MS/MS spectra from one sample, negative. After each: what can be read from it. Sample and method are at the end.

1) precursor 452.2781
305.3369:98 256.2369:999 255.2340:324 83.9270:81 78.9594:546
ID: Best ion formula, uncertain: C21H43NO7P-. RT 8.0 min. CE 53.

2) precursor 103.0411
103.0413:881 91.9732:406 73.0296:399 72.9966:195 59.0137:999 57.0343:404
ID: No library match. No formula scored well. RT 8.1 min. CE 53.

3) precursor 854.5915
854.5917:999[C47H85NO10P- precursor] 794.5714:436[C45H81NO8P- (loss of C2H4O2)] 332.7791:33 283.2647:306[C18H35O2-] 223.0681:34 152.9972:34[C3H6O5P-] 94.9593:47 78.9593:788[O3P-]
ID: Best ion formula, uncertain: C47H85NO10P-. RT 8.2 min. CE 53.

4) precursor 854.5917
796.5887:425[C45H83NO8P- (loss of C2H2O2)] 506.1495:98 399.3057:85 358.3397:79 305.2480:131 283.2641:217 91.9786:153 91.9724:265 90.0137:80 78.9594:999[O3P-]
ID: C47H85NO10P-; most likely C46H84NO8P as [M+HCOO]-. No structure assigned. This scan alone may not settle the call. RT 8.3 min. CE 53.

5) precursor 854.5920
796.5848:535 465.9549:89 305.2472:119 283.2628:134 253.1624:87 78.9594:999[O3P-]
ID: C47H85NO10P-; most likely C46H84NO8P as [M+HCOO]-. No structure assigned. This scan alone may not settle the call. RT 8.3 min. CE 53.

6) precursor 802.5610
802.5610:772[C43H81NO10P- precursor] 742.5364:426 742.3580:59 665.0486:71 456.7347:68 456.0021:67 294.2938:55 279.2325:515 255.2340:397[C16H31O2-] 241.8624:68 214.8125:53 190.9680:58 116.9100:59 108.0063:51 95.1222:51 91.9759:219 78.9594:999[O3P-] 68.0049:44
ID: C43H81NO10P-; most likely C42H80NO8P as [M+HCOO]-. No structure assigned. This scan alone may not settle the call. RT 8.3 min. CE 53.

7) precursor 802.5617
766.8914:44 744.5512:590 488.3974:51[C27H54NO6-] 281.2487:599[C18H33O2-] 280.2359:91 279.2335:169[C18H31O2-] 256.2373:100 255.2337:416[C16H31O2-] 233.8471:42 232.8187:58 212.1580:38 168.9912:39 168.0446:68[C4H11NO4P-] 91.9741:36 78.9594:999[O3P-]
ID: C43H81NO10P-; most likely C42H80NO8P as [M+HCOO]-. No structure assigned. This scan alone may not settle the call. RT 8.4 min. CE 53.

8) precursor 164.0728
164.0729:687[C9H10NO2- precursor] 147.0464:999[C9H7O2- (loss of NH3)] 91.9769:125 89.9108:64 72.0093:455[C2H2NO2- (loss of C7H8)]
ID: C9H10NO2-; most likely C9H11NO2 as [M-H]-. No structure assigned. RT 8.4 min. CE 53.
Possible structures for C9H11NO2 [M-H]- (probability): Phenylalanine, NC(Cc1ccccc1)C(=O)O: 14%; something else: 86%

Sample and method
Organism or sample type: Rattus norvegicus
Mass spectrometer: Thermo Q Exactive Orbitrap
Treatment: vehicle (saline)
Health: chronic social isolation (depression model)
Material: serum
Time: 3 weeks treatment
Run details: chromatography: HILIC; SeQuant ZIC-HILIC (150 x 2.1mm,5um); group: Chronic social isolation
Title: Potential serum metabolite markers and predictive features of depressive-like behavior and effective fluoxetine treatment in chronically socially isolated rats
